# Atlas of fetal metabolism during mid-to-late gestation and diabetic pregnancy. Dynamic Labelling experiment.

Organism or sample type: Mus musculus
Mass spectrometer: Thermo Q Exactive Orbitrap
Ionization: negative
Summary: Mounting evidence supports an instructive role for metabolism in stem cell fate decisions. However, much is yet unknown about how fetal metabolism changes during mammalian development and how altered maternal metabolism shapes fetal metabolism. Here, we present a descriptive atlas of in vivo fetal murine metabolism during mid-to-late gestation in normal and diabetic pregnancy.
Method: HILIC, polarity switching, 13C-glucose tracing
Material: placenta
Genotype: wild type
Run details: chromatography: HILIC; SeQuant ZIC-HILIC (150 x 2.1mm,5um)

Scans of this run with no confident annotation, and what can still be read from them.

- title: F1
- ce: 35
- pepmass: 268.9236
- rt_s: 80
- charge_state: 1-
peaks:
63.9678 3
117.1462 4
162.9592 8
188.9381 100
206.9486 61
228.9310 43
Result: Reads as inorganic or metal-containing ion. Estimated probability 0.80.

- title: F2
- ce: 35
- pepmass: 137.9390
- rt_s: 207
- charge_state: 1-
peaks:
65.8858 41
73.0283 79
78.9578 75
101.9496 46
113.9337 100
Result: Reads as inorganic or metal-containing ion. Estimated probability 0.65.

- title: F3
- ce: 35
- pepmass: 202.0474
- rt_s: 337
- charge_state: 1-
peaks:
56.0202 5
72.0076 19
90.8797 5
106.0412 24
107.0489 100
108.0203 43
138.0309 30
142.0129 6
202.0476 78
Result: The ion is C9H9NNaO3-. Another ion of the same compound would help confirm this.

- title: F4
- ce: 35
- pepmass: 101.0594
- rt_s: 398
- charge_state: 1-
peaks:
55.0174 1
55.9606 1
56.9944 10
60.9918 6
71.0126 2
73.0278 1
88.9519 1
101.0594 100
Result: Precursor loses C2H4 to 73.0278, C2H6O to 55.0174.

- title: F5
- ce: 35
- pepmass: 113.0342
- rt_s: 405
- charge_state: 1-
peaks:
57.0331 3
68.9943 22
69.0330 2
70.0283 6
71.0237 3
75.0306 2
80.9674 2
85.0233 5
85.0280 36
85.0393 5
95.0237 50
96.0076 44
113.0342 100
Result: Precursor loses NH3 to 96.0076, H2O to 95.0237, CO to 85.0393, HNCO to 70.0283.

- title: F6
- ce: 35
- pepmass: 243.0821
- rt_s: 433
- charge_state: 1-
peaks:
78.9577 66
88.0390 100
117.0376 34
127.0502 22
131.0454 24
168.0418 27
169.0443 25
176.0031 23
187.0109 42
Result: Tentative composition C7H17NO6P-. What was isolated is the M+1 isotope of that ion.

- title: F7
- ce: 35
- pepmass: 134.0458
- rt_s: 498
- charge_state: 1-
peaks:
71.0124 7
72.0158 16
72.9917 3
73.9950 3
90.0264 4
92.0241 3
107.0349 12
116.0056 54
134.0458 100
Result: Precursor loses HCN to 107.0349. By mass alone: 107.0349 C3H7O4-.

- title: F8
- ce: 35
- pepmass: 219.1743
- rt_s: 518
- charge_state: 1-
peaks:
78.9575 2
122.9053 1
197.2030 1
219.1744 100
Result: Tentative composition C15H23O-.

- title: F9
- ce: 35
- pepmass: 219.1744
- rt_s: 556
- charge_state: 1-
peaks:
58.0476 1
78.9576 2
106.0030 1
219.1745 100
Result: Tentative composition C15H23O-.

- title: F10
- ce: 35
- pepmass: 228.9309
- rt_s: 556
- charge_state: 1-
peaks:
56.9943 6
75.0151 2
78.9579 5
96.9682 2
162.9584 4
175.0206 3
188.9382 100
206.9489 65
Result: Reads as inorganic or metal-containing ion. Estimated probability 0.80.

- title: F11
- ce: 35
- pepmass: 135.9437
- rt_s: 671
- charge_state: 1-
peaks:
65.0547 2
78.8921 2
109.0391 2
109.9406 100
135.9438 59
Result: Reads as inorganic or metal-containing ion. Estimated probability 0.65.

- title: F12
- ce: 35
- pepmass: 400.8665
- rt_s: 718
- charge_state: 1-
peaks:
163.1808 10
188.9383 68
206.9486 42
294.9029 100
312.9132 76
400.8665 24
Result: Reads as inorganic or metal-containing ion. Estimated probability 0.80.

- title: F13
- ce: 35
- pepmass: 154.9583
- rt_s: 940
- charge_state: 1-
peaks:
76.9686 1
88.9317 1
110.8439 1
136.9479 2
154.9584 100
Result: Reads as inorganic or metal-containing ion. Estimated probability 0.65. The spectrum may be mixed.

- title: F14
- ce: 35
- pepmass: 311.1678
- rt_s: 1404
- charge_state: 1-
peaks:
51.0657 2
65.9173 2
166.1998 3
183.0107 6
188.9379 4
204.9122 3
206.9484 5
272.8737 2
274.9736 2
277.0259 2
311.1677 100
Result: Likely formula C17H28O3S ([M-H]-, ion C17H27O3S-).

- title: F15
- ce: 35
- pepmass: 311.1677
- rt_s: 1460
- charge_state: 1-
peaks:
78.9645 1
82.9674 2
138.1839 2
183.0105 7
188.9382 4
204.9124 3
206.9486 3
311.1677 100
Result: Likely formula C17H28O3S ([M-H]-, ion C17H27O3S-).

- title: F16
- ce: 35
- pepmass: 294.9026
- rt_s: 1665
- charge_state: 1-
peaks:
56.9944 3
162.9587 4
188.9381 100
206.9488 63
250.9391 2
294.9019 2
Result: Reads as inorganic or metal-containing ion. Estimated probability 0.80.
